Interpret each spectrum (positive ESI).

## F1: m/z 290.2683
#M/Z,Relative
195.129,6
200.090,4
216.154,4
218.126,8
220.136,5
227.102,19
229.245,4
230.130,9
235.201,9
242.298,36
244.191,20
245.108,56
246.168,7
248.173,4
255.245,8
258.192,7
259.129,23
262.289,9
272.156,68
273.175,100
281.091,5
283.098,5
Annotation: Ion formula C16H36NO3+; adduct and structure open. This scan alone may not settle the call. Much of the strong signal is not assigned to this ion. Eluted at 2.3 min.

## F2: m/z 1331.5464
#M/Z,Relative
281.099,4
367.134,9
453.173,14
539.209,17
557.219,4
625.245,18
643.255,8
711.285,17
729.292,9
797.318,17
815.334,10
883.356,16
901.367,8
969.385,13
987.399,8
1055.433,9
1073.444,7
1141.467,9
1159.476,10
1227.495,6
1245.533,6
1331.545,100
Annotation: Tentative composition C60H92NaO31+. Confidence 0.65. Eluted at 2.6 min.
Assigned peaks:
  m/z 1331.545 C60H92NaO31+ (precursor)
  m/z 1227.495 C56H84NaO28+ (loss of C4H8O3)
  m/z 969.385 C35H69O30+
  m/z 367.134 C16H24NaO8+
  m/z 281.099 C12H18NaO6+

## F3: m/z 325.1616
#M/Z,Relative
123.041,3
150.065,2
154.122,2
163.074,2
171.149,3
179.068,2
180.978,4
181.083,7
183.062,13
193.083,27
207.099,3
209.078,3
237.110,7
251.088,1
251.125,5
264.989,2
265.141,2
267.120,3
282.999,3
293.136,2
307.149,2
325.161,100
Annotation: Tentative composition C15H26NaO6+. The call may need more than this one scan. Confidence 0.64. Eluted at 2.8 min.
Assigned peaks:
  m/z 325.161 C15H26NaO6+ (precursor)
  m/z 307.149 C15H24NaO5+ (loss of H2O)
  m/z 293.136 C14H22NaO5+ (loss of CH4O)
  m/z 267.120 C12H20NaO5+ (loss of C3H6O)
  m/z 265.141 C13H22NaO4+ (loss of C2H4O2)
  m/z 251.125 C12H20NaO4+ (loss of C3H6O2)
  m/z 251.088 C11H16NaO5+ (loss of C4H10O)
  m/z 237.110 C11H18NaO4+ (loss of C4H8O2)
  m/z 209.078 C9H14NaO4+ (loss of C6H12O2)
  m/z 207.099 C10H16NaO3+ (loss of C5H10O3)
  m/z 193.083 C9H14NaO3+ (loss of C6H12O3)
  m/z 183.062 C7H12NaO4+ (loss of C8H14O2)
  m/z 181.083 C8H14NaO3+ (loss of C7H12O3)
  m/z 179.068 C8H12NaO3+ (loss of C7H14O3)
  m/z 163.074 C10H11O2+ (loss of C5H15NaO4)
  m/z 123.041 C5H8NaO2+

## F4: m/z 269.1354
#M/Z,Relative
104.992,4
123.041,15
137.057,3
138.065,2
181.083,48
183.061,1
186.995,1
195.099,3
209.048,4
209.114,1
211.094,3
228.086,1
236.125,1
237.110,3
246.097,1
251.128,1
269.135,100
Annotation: Ion C12H22NaO5+, likely [M+Na]+ of C12H22O5; structure open. Confidence 0.87. Eluted at 2.8 min.
Assigned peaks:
  m/z 269.135 C12H22NaO5+ (precursor)
  m/z 211.094 C9H16NaO4+ (loss of C3H6O)
  m/z 195.099 C9H16NaO3+ (loss of C3H6O2)
  m/z 181.083 C8H14NaO3+ (loss of C4H8O2)
  m/z 137.057 C6H10NaO2+ (loss of C6H12O3)
  m/z 123.041 C5H8NaO2+ (loss of C7H14O3)

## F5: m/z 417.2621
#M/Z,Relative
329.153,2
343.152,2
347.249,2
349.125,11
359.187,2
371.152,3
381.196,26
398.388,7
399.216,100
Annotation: Ion formula C25H37O5+; adduct and structure open. This scan alone may not settle the call. Much of the strong signal is not assigned to this ion. Eluted at 3.6 min.

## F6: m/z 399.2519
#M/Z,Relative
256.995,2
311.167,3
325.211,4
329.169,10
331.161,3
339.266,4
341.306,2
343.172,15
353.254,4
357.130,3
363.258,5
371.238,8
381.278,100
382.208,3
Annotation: Ion formula C25H35O4+; adduct and structure open. This scan alone may not settle the call. Much of the strong signal is not assigned to this ion. Eluted at 3.8 min.

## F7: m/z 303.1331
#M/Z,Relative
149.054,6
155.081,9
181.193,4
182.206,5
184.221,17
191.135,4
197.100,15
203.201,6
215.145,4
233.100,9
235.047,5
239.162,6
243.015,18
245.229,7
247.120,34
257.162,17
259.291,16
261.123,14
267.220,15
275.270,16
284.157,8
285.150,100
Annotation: Tentative composition C16H19N2O4+. This scan alone may not settle the call. Much of the strong signal is not assigned to this ion. Eluted at 3.9 min.

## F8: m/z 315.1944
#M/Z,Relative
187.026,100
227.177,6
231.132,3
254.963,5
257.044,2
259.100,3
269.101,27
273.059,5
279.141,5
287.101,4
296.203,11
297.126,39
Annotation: Ion formula C20H27O3+; adduct and structure open. This scan alone may not settle the call. Much of the strong signal is not assigned to this ion. Eluted at 4.1 min.

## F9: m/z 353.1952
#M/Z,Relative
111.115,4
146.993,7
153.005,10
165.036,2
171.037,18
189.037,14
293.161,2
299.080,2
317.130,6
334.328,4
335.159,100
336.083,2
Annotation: Ion formula C19H29O6+; adduct and structure open. This scan alone may not settle the call. Much of the strong signal is not assigned to this ion. Eluted at 4.2 min.

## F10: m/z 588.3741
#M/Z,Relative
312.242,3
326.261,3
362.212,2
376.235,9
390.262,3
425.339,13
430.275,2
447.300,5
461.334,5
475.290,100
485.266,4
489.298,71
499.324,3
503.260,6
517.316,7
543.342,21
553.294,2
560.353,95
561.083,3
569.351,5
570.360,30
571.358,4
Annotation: Tentative composition C31H50N5O6+. Class: Carboxylic acids and derivatives. Confidence 0.80. Eluted at 4.4 min.
Assigned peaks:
  m/z 570.360 C31H48N5O5+ (loss of H2O)
  m/z 560.353 C30H48N4O6+•
  m/z 517.316 C31H41N4O3+ (loss of H9NO3)
  m/z 489.298 C30H39N3O3+•
  m/z 485.266 C27H37N2O6+ (loss of C4H13N3)
  m/z 475.290 C25H39N4O5+ (loss of C6H11NO)
  m/z 447.300 C29H39N2O2+ (loss of C2H11N3O4)

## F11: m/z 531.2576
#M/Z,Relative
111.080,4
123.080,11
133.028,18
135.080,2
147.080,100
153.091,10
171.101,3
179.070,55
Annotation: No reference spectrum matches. Formula candidates: C29H39O9+ 0.86. Assuming C29H39O9+: fragment formulas: 179.070 C10H11O3+, 153.091 C9H13O2+, 147.080 C10H11O+, 133.028 C8H5O2+, 123.080 C8H11O+. Eluted at 4.7 min.

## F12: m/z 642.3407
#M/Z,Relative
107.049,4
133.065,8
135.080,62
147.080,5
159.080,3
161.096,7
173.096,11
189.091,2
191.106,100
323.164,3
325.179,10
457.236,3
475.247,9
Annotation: [M+NH4]+ of C39H44O7, probably CC(C)(c1ccc(OCC(O)COc2ccc(C(C)(C)c3ccc(OCC4CO4)cc3)cc2)cc1)c1ccc(OCC2CO2)cc1. Confidence 0.70. Eluted at 6.2 min.
Assigned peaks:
  m/z 475.247 C30H35O5+ (loss of C9H13NO2)
  m/z 325.179 C21H25O3+
  m/z 191.106 C12H15O2+ (*C(C)(C)c1ccc(OCC2CO2)cc1)
  m/z 173.096 C12H13O+
  m/z 161.096 C11H13O+
  m/z 147.080 C10H11O+
  m/z 135.080 C9H11O+
  m/z 133.065 C9H9O+
Structure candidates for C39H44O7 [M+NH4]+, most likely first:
  CC(C)(c1ccc(OCC(O)COc2ccc(C(C)(C)c3ccc(OCC4CO4)cc3)cc2)cc1)c1ccc(OCC2CO2)cc1, p=70%
  not listed, p=30%

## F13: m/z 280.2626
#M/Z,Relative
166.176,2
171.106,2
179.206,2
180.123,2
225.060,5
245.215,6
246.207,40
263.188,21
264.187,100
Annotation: Ion formula C18H34NO+; adduct and structure open. This scan alone may not settle the call. Much of the strong signal is not assigned to this ion. Eluted at 6.2 min.

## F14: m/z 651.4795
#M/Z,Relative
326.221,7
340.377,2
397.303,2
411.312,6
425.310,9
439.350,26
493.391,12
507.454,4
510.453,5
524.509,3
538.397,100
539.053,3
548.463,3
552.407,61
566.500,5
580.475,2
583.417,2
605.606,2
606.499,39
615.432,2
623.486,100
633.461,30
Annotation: Ion C34H63N6O6+, likely [M+H]+ of C34H62N6O6; structure open. Confidence 0.74. Eluted at 6.4 min.
Assigned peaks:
  m/z 623.486 C33H63N6O5+ (loss of CO)
  m/z 510.453 C32H56N5+ (loss of C2H7NO6)
  m/z 425.310 C22H41N4O4+
  m/z 326.221 C20H28N3O+
Structure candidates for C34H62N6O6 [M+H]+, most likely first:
  CCC(C)C1NC(=O)C(CC(C)C)NC(=O)C(C(C)C)NC(=O)C(CC(C)C)NC(=O)C(CC(C)C)NC(=O)C(C(C)C)NC1=O, p=14%
  CCC(C)C1NC(=O)C(C(C)C)NC(=O)C(C(C)CC)NC(=O)C(C(C)CC)NC(=O)C(C(C)C)NC(=O)C(CC(C)C)NC1=O (in silico), p=9%
  CCC(C)C1NC(=O)C(CC(C)C)NC(=O)C(C(C)C)NC(=O)C(C(C)C)NC(=O)C(CC(C)C)NC(=O)C(CC(C)C)NC1=O (in silico), p=3%
  not listed, p=74%

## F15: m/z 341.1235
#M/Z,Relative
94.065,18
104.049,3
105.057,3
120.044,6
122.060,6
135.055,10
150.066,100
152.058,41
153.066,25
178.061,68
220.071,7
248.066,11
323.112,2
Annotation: [M+H]+ of C17H16N4O4, probably alpha-(o-Nitro-p-tolylazo)acetoacetanilide, CC(=O)C(=NNc1ccc(C)cc1[N+](=O)[O-])C(=O)Nc1ccccc1. Confidence 0.78. Eluted at 6.7 min.
Assigned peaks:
  m/z 248.066 C11H10N3O4+ (*C(=O)C(=NNc1ccc(C)cc1[N+](=O)[O-])C(C)=O)
  m/z 220.071 C10H10N3O3+ (*C(=NNc1ccc(C)cc1[N+](=O)[O-])C(C)=O)
  m/z 178.061 C8H8N3O2+ (loss of C9H9NO2)
  m/z 153.066 C7H9N2O2+ (*Nc1ccc(C)cc1[N+](=O)[O-])
  m/z 152.058 C7H8N2O2+•
  m/z 150.066 C7H8N3O+ (loss of C10H9NO3)
  m/z 135.055 C7H7N2O+
  m/z 122.060 C7H8NO+ (*C(=O)Nc1ccccc1)
  m/z 120.044 C7H6NO+ (*C(=O)Nc1ccccc1)
  m/z 94.065 C6H8N+ (*Nc1ccccc1)
Structure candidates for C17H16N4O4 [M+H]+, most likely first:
  alpha-(o-Nitro-p-tolylazo)acetoacetanilide, CC(=O)C(=NNc1ccc(C)cc1[N+](=O)[O-])C(=O)Nc1ccccc1, p=78%
  not listed, p=22%

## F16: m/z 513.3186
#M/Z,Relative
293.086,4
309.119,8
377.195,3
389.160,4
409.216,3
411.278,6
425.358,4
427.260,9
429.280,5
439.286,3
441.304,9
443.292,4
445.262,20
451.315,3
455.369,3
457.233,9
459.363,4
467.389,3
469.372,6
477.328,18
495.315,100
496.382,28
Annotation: Tentative composition C31H45O6+. This ion alone may not settle the call. Eluted at 7.5 min.

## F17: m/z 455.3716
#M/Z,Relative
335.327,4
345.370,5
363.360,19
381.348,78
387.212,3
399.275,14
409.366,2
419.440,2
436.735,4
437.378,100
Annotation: Tentative composition C27H51O5+. This scan alone may not settle the call. Much of the strong signal is not assigned to this ion. Eluted at 8.3 min.

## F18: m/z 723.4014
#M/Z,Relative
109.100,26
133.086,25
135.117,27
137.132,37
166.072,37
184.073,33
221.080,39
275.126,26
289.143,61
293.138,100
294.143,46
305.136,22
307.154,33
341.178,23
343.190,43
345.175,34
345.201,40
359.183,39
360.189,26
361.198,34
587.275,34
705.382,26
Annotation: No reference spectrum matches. No confident formula. By mass alone: 137.132 C10H17+, 135.117 C10H15+, 133.086 C6H13O3+, 109.100 C8H13+. Often a marker: 133.086 (polyethylene glycol unit); isomers are possible. Eluted at 8.8 min.

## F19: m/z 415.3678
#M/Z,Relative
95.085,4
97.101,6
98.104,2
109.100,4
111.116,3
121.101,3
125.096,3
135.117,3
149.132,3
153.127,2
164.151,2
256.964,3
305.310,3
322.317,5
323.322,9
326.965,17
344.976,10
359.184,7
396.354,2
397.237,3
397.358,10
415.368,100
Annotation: Tentative composition C25H49O4+. The selected precursor is its M+2 isotope peak. Eluted at 9.0 min.

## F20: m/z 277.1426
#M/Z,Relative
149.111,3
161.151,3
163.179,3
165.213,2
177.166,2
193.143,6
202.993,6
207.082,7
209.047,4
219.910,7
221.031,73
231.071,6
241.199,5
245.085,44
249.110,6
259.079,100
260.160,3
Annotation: Ion formula C16H21O4+; adduct and structure open. This scan alone may not settle the call. Much of the strong signal is not assigned to this ion. Eluted at 9.4 min.

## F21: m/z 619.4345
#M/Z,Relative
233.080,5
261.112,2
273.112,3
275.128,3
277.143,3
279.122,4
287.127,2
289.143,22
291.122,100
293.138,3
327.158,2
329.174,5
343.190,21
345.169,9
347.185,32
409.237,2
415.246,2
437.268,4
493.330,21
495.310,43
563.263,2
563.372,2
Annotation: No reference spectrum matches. Formula candidates: C40H59O5+ 0.64. The first would be C40H58O5 as [M+H]+. Assuming C40H59O5+: fragment formulas: 495.310 C31H43O5+, 493.330 C32H45O4+, 347.185 C20H27O5+, 345.169 C20H25O5+, 343.190 C21H27O4+, 329.174 C20H25O4+, 291.122 C16H19O5+, 289.143 C17H21O4+, 233.080 C13H13O4+. Eluted at 9.5 min.

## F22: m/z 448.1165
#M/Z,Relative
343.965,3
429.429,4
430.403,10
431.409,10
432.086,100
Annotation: [M+H]+ of C29H21NS2; best candidate, uncertain: CN(c1ccc(-c2ccc(-c3cccc4ccccc34)s2)s1)c1cccc2ccccc12. Confidence 0.60. Eluted at 9.6 min.
Assigned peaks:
  m/z 432.086 C28H18NS2+ (loss of CH4)
Structure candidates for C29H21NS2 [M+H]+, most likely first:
  CN(c1ccc(-c2ccc(-c3cccc4ccccc34)s2)s1)c1cccc2ccccc12, p=60%
  not listed, p=40%

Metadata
Source given for the study: soil microbial community
Mass spectrometer: LTQ Orbitrap Velos Pro
Preparation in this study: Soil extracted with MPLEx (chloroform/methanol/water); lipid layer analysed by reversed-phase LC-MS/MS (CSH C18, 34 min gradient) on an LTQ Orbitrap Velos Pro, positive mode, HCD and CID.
Run details: time: 30 min after wet-up; treatment: rewetting with water to 19% gravimetric water; method: LC-MS/MS positive mode, reversed-phase lipidomics; material: arid grassland soil
Dataset: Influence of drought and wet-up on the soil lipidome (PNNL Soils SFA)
